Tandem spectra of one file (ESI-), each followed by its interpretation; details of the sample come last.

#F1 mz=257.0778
82.028 6
109.076 5 C6H9N2- (loss of C4H4O6)
127.051 23 C5H7N2O2- (loss of C5H6O4)
127.868 8
128.034 100 C5H6NO3- (loss of C5H7NO3)
129.102 5
145.060 5 C5H9N2O3- (loss of C5H4O3)
159.860 9
169.097 11 C8H13N2O2- (loss of C2O4)
195.077 11 C9H11N2O3- (loss of CH2O3)
196.146 20
213.088 20
214.156 4
219.983 7
221.980 4
239.066 46 C10H11N2O5- (loss of H2O)
240.135 22
257.078 19 C10H13N2O6- (precursor)
-> Tentative composition C10H13N2O6-. This ion alone may not settle the call. Elutes at 2.3 min. CE 30.

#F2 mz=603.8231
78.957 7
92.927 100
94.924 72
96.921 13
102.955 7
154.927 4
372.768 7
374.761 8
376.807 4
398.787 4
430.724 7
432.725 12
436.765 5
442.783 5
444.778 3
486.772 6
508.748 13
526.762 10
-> Reads as inorganic or metal-containing ion. Elutes at 1.1 min. CE 30.

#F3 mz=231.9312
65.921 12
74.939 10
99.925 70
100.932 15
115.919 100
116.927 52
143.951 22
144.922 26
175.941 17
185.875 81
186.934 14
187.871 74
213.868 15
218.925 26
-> Reads as inorganic or metal-containing ion. Elutes at 0.8 min. CE 30.

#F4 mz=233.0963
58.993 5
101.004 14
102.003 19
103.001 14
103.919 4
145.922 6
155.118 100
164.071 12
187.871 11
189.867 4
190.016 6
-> Ranked ion formulas (unconfirmed): C9H17N2O3S- (score 0.17, explains 34%). Elutes at 3.8 min. CE 30.

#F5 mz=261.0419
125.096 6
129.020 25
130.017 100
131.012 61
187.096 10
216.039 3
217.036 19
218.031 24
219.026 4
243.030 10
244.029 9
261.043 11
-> The ion at 130.017 would be the monomer if this is a proton-bound dimer. Losses from the precursor: H2O to 243.030. Elutes at 9.1 min. CE 30.

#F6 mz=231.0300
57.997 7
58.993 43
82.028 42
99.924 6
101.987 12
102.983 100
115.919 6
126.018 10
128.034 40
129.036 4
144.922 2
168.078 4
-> Losses from the precursor: C5H7NO3 to 101.987. Elutes at 1.9 min. CE 30.

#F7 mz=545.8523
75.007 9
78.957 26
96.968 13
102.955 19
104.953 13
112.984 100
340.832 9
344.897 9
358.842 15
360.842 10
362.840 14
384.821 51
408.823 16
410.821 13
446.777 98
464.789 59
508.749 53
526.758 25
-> Reads as inorganic or metal-containing ion. Elutes at 1.1 min. CE 30.

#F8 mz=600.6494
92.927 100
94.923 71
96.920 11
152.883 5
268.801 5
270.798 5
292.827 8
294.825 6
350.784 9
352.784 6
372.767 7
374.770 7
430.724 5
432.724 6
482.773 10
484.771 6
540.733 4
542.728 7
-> Reads as inorganic or metal-containing ion. Elutes at 1.1 min. CE 30.

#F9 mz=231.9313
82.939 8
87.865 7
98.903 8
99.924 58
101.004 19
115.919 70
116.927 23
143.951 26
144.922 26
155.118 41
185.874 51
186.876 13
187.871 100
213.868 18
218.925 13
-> Reads as inorganic or metal-containing ion. Elutes at 3.5 min. CE 30.

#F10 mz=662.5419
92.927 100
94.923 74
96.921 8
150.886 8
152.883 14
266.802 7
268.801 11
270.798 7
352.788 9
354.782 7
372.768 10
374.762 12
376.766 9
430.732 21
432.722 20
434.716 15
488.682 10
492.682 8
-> Reads as inorganic or metal-containing ion. Elutes at 1.2 min. CE 30.

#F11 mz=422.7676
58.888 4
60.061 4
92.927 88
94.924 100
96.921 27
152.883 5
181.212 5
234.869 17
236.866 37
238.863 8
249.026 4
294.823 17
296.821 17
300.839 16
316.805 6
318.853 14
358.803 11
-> Reads as inorganic or metal-containing ion. Elutes at 1.1 min. CE 30.

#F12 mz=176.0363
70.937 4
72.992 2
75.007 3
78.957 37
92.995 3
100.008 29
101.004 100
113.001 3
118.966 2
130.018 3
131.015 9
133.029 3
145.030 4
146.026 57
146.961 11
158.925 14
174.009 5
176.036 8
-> Losses from the precursor: CH2O to 146.026, C2H5NO2 to 101.004. Elutes at 3.9 min. CE 30.

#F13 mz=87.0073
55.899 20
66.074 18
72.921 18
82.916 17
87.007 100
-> Reads as inorganic or metal-containing ion. Elutes at 0.3 min. CE 30.

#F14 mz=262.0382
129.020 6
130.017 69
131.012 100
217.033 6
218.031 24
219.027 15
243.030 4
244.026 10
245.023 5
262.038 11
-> Reads as metal adduct ion. Elutes at 12.1 min. CE 30.

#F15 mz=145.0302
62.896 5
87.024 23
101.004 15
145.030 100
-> Tentative composition C2H5N6S-. Elutes at 3.3 min. CE 30.

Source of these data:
Source: Homo sapiens
Mass spectrometer: Agilent 6545 QTOF
Material: breast cancer cells
Extract: 80% methanol
Genotype: KDM2B knockdown (shKDM2B)
Strain: MDA-MB-231
Sample: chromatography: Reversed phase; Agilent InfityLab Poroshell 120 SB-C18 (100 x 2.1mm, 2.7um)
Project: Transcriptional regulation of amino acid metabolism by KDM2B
